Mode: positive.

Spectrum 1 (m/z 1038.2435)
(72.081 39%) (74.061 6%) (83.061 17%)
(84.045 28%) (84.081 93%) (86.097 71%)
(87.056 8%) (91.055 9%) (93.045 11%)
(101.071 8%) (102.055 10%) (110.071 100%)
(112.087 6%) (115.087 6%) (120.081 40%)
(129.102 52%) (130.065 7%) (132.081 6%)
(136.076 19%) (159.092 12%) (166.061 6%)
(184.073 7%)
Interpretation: Low-mass fragments fit 159.092 C10H11N2+, 136.076 C8H10NO+, 132.081 C9H10N+, 130.065 C9H8N+, 120.081 C8H10N+, 115.087 C5H11N2O+, 112.087 C5H10N3+, 110.071 C5H8N3+, 102.055 C4H8NO2+, 101.071 C4H9N2O+, 93.045 C5H5N2+, 91.055 C7H7+, 87.056 C3H7N2O+, 86.097 C5H12N+, 84.081 C5H10N+, 84.045 C4H6NO+, 83.061 C4H7N2+, 74.061 C3H8NO+, 72.081 C4H10N+. Possible markers: 136.076 (tyrosine immonium), 120.081 (phenylalanine immonium), 110.071 (histidine immonium). Retention 5.8 min.

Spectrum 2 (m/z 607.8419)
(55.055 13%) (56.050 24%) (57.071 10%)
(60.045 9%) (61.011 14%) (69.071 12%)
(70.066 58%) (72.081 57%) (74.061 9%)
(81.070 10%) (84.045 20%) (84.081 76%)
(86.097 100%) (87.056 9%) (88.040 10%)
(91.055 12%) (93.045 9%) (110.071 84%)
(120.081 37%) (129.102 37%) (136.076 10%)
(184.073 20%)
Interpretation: Low-mass fragments fit 136.076 C8H10NO+, 120.081 C8H10N+, 110.071 C5H8N3+, 93.045 C5H5N2+, 91.055 C7H7+, 88.040 C3H6NO2+, 87.056 C3H7N2O+, 86.097 C5H12N+, 84.081 C5H10N+, 84.045 C4H6NO+, 81.070 C6H9+, 74.061 C3H8NO+, 72.081 C4H10N+, 70.066 C4H8N+, 69.071 C5H9+, 60.045 C2H6NO+, 57.071 C4H9+, 56.050 C3H6N+, 55.055 C4H7+. Possible markers: 120.081 (phenylalanine immonium), 110.071 (histidine immonium), 84.081 (lysine or pipecolate immonium). Retention 5.8 min.

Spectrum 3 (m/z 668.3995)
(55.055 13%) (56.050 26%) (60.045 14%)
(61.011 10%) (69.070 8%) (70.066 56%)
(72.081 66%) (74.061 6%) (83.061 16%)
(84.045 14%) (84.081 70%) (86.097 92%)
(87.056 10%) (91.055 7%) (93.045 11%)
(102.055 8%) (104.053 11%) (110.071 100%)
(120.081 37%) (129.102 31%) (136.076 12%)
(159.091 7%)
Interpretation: Low-mass fragments fit 159.091 C10H11N2+, 120.081 C8H10N+, 110.071 C5H8N3+, 102.055 C4H8NO2+, 93.045 C5H5N2+, 91.055 C7H7+, 87.056 C3H7N2O+, 86.097 C5H12N+, 84.081 C5H10N+, 84.045 C4H6NO+, 83.061 C4H7N2+, 74.061 C3H8NO+, 72.081 C4H10N+, 70.066 C4H8N+, 69.070 C5H9+, 60.045 C2H6NO+, 56.050 C3H6N+, 55.055 C4H7+. Possible markers: 120.081 (phenylalanine immonium), 110.071 (histidine immonium), 84.081 (lysine or pipecolate immonium). Retention 5.7 min.

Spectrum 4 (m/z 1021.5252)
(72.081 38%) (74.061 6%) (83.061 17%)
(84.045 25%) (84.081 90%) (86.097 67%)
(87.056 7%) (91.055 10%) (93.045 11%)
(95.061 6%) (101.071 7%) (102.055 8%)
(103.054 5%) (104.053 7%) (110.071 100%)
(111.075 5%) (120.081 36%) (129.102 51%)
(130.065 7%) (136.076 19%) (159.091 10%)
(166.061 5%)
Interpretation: Low-mass fragments fit 159.091 C10H11N2+, 130.065 C9H8N+, 120.081 C8H10N+, 110.071 C5H8N3+, 102.055 C4H8NO2+, 101.071 C4H9N2O+, 95.061 C5H7N2+, 93.045 C5H5N2+, 91.055 C7H7+, 87.056 C3H7N2O+, 86.097 C5H12N+, 84.081 C5H10N+, 84.045 C4H6NO+, 83.061 C4H7N2+, 74.061 C3H8NO+, 72.081 C4H10N+. Possible markers: 120.081 (phenylalanine immonium), 110.071 (histidine immonium), 84.081 (lysine or pipecolate immonium). Retention 5.8 min.

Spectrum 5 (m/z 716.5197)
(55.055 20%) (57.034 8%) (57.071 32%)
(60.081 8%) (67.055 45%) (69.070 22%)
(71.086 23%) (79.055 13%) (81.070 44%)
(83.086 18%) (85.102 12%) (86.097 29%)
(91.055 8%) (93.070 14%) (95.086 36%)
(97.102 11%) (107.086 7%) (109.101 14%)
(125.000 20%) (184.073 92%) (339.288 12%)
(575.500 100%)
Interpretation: Ion formula C39H75NO8P+; adduct and structure open. Likely class: Glycerophospholipids. Confidence 1.00. Retention 3.4 min.
Peak formulas, by exact mass: 55.055: C4H7+; 57.034: C3H5O+; 57.071: C4H9+; 60.081: C3H10N+; 67.055: C5H7+; 69.070: C5H9+; 71.086: C5H11+; 79.055: C6H7+; 81.070: C6H9+; 83.086: C6H11+; 85.102: C6H13+; 86.097: C5H12N+; 91.055: C7H7+; 93.070: C7H9+; 95.086: C7H11+; 97.102: C7H13+; 107.086: C8H11+; 109.101: C8H13+; 125.000: C2H6O4P+; 184.073: C5H15NO4P+

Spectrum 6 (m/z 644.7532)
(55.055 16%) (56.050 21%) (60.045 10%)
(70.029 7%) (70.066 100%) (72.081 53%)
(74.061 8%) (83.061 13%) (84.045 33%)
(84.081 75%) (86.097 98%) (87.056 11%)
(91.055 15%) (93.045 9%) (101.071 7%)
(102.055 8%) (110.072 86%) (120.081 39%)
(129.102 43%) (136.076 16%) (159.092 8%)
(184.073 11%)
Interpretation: Low-mass fragments fit 159.092 C10H11N2+, 120.081 C8H10N+, 110.072 C5H8N3+, 102.055 C4H8NO2+, 101.071 C4H9N2O+, 93.045 C5H5N2+, 91.055 C7H7+, 87.056 C3H7N2O+, 86.097 C5H12N+, 84.081 C5H10N+, 84.045 C4H6NO+, 83.061 C4H7N2+, 74.061 C3H8NO+, 72.081 C4H10N+, 70.066 C4H8N+, 70.029 C3H4NO+, 60.045 C2H6NO+, 56.050 C3H6N+, 55.055 C4H7+. Possible markers: 120.081 (phenylalanine immonium), 110.072 (histidine immonium), 91.055 (benzyl or tropylium). Retention 5.8 min.

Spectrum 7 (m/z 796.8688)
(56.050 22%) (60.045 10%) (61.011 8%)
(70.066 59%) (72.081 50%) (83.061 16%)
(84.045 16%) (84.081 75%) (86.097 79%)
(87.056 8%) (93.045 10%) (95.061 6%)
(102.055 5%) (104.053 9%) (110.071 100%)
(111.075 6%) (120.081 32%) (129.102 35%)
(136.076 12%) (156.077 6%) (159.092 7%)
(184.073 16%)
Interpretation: Low-mass fragments fit 159.092 C10H11N2+, 156.077 C6H10N3O2+, 120.081 C8H10N+, 110.071 C5H8N3+, 102.055 C4H8NO2+, 95.061 C5H7N2+, 93.045 C5H5N2+, 87.056 C3H7N2O+, 86.097 C5H12N+, 84.081 C5H10N+, 84.045 C4H6NO+, 83.061 C4H7N2+, 72.081 C4H10N+, 70.066 C4H8N+, 60.045 C2H6NO+, 56.050 C3H6N+. Possible markers: 120.081 (phenylalanine immonium), 110.071 (histidine immonium), 84.081 (lysine or pipecolate immonium). Retention 5.8 min.

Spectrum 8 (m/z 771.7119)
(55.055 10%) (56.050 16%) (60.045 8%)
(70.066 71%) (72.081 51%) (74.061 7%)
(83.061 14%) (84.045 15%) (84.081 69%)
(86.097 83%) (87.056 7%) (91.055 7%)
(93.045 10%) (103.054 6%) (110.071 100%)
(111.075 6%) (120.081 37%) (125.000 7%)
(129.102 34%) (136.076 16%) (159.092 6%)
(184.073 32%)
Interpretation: Low-mass fragments fit 159.092 C10H11N2+, 136.076 C8H10NO+, 120.081 C8H10N+, 110.071 C5H8N3+, 103.054 C8H7+, 93.045 C5H5N2+, 91.055 C7H7+, 87.056 C3H7N2O+, 86.097 C5H12N+, 84.081 C5H10N+, 84.045 C4H6NO+, 83.061 C4H7N2+, 74.061 C3H8NO+, 72.081 C4H10N+, 70.066 C4H8N+, 60.045 C2H6NO+, 56.050 C3H6N+, 55.055 C4H7+. Possible markers: 136.076 (tyrosine immonium), 120.081 (phenylalanine immonium), 110.071 (histidine immonium). Retention 5.7 min.

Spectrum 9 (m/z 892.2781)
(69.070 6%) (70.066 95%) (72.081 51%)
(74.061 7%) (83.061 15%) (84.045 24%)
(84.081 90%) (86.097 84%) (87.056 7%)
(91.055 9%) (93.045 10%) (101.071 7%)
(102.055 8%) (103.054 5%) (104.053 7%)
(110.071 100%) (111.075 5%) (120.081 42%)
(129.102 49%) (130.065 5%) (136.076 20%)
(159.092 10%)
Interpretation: Low-mass fragments fit 159.092 C10H11N2+, 130.065 C9H8N+, 120.081 C8H10N+, 110.071 C5H8N3+, 103.054 C8H7+, 102.055 C4H8NO2+, 101.071 C4H9N2O+, 93.045 C5H5N2+, 91.055 C7H7+, 87.056 C3H7N2O+, 86.097 C5H12N+, 84.081 C5H10N+, 84.045 C4H6NO+, 83.061 C4H7N2+, 74.061 C3H8NO+, 72.081 C4H10N+, 70.066 C4H8N+, 69.070 C5H9+. Possible markers: 120.081 (phenylalanine immonium), 110.071 (histidine immonium), 84.081 (lysine or pipecolate immonium). Retention 5.8 min.

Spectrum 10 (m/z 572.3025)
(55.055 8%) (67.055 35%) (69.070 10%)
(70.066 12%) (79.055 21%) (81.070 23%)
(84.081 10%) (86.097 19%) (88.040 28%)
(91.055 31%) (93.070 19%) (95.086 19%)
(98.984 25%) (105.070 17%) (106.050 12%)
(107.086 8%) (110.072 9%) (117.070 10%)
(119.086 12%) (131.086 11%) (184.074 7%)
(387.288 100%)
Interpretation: Low-mass fragments fit 131.086 C10H11+, 119.086 C9H11+, 117.070 C9H9+, 110.072 C5H8N3+, 107.086 C8H11+, 106.050 C3H8NO3+, 105.070 C8H9+, 95.086 C7H11+, 93.070 C7H9+, 91.055 C7H7+, 88.040 C3H6NO2+, 86.097 C5H12N+, 84.081 C5H10N+, 81.070 C6H9+, 79.055 C6H7+, 70.066 C4H8N+, 69.070 C5H9+, 67.055 C5H7+, 55.055 C4H7+. Possible markers: 91.055 (benzyl or tropylium). Retention 5.7 min.

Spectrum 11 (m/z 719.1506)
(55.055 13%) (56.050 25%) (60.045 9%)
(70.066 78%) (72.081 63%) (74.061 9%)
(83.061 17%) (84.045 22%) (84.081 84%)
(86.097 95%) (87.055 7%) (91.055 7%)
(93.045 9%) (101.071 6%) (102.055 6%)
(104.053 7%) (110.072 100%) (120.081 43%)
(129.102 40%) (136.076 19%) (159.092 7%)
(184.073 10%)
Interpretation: Low-mass fragments fit 159.092 C10H11N2+, 136.076 C8H10NO+, 120.081 C8H10N+, 110.072 C5H8N3+, 102.055 C4H8NO2+, 101.071 C4H9N2O+, 93.045 C5H5N2+, 91.055 C7H7+, 87.055 C3H7N2O+, 86.097 C5H12N+, 84.081 C5H10N+, 84.045 C4H6NO+, 83.061 C4H7N2+, 74.061 C3H8NO+, 72.081 C4H10N+, 70.066 C4H8N+, 60.045 C2H6NO+, 56.050 C3H6N+, 55.055 C4H7+. Possible markers: 136.076 (tyrosine immonium), 120.081 (phenylalanine immonium), 110.072 (histidine immonium). Retention 2.8 min.

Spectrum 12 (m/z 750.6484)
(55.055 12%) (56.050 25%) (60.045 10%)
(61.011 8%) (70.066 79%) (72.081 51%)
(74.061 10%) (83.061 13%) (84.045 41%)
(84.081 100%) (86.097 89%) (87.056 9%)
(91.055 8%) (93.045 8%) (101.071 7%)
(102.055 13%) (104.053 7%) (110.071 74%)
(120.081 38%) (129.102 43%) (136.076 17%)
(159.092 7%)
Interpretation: Low-mass fragments fit 159.092 C10H11N2+, 120.081 C8H10N+, 110.071 C5H8N3+, 102.055 C4H8NO2+, 101.071 C4H9N2O+, 93.045 C5H5N2+, 91.055 C7H7+, 87.056 C3H7N2O+, 86.097 C5H12N+, 84.081 C5H10N+, 84.045 C4H6NO+, 83.061 C4H7N2+, 74.061 C3H8NO+, 72.081 C4H10N+, 70.066 C4H8N+, 60.045 C2H6NO+, 56.050 C3H6N+, 55.055 C4H7+. Possible markers: 120.081 (phenylalanine immonium), 110.071 (histidine immonium), 84.081 (lysine or pipecolate immonium). Formula candidates: C48H84N3O3+ 0.13. Retention 5.9 min.

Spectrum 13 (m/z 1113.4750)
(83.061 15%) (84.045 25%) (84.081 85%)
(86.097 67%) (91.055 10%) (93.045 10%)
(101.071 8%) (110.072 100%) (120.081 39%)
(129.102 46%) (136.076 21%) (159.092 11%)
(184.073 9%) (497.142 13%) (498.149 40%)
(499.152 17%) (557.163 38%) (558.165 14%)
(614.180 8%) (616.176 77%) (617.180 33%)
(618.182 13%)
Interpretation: Low-mass fragments fit 159.092 C10H11N2+, 136.076 C8H10NO+, 120.081 C8H10N+, 110.072 C5H8N3+, 101.071 C4H9N2O+, 93.045 C5H5N2+, 91.055 C7H7+, 86.097 C5H12N+, 84.081 C5H10N+, 84.045 C4H6NO+, 83.061 C4H7N2+. Possible markers: 136.076 (tyrosine immonium), 120.081 (phenylalanine immonium), 110.072 (histidine immonium). Retention 2.8 min.

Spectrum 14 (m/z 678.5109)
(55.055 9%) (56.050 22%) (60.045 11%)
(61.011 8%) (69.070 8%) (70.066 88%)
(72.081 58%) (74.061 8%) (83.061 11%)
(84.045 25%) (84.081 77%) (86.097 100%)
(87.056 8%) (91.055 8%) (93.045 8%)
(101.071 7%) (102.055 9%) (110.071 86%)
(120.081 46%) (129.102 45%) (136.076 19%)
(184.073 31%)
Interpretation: Low-mass fragments fit 120.081 C8H10N+, 110.071 C5H8N3+, 102.055 C4H8NO2+, 101.071 C4H9N2O+, 93.045 C5H5N2+, 91.055 C7H7+, 87.056 C3H7N2O+, 86.097 C5H12N+, 84.081 C5H10N+, 84.045 C4H6NO+, 83.061 C4H7N2+, 74.061 C3H8NO+, 72.081 C4H10N+, 70.066 C4H8N+, 69.070 C5H9+, 60.045 C2H6NO+, 56.050 C3H6N+, 55.055 C4H7+. Possible markers: 120.081 (phenylalanine immonium), 110.071 (histidine immonium), 84.081 (lysine or pipecolate immonium). Retention 5.8 min.

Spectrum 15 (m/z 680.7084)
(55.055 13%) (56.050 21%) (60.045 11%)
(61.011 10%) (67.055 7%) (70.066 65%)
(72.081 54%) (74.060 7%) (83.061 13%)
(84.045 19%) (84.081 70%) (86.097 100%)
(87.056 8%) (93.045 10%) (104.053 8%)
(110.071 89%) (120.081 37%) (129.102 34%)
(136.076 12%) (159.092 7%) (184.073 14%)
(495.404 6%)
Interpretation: Low-mass fragments fit 159.092 C10H11N2+, 120.081 C8H10N+, 110.071 C5H8N3+, 93.045 C5H5N2+, 87.056 C3H7N2O+, 86.097 C5H12N+, 84.081 C5H10N+, 84.045 C4H6NO+, 83.061 C4H7N2+, 74.060 C3H8NO+, 72.081 C4H10N+, 70.066 C4H8N+, 67.055 C5H7+, 60.045 C2H6NO+, 56.050 C3H6N+, 55.055 C4H7+. Possible markers: 120.081 (phenylalanine immonium), 110.071 (histidine immonium), 84.081 (lysine or pipecolate immonium). Retention 5.8 min.

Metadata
Organism or sample type: Golden Syrian hamster
Instrument: Q Exactive Plus
Preparation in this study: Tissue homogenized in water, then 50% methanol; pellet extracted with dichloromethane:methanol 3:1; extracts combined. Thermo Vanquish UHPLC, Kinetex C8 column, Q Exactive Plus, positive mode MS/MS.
Health: infected with Leishmania donovani
Material: spleen
Treatment: antibiotics
Method: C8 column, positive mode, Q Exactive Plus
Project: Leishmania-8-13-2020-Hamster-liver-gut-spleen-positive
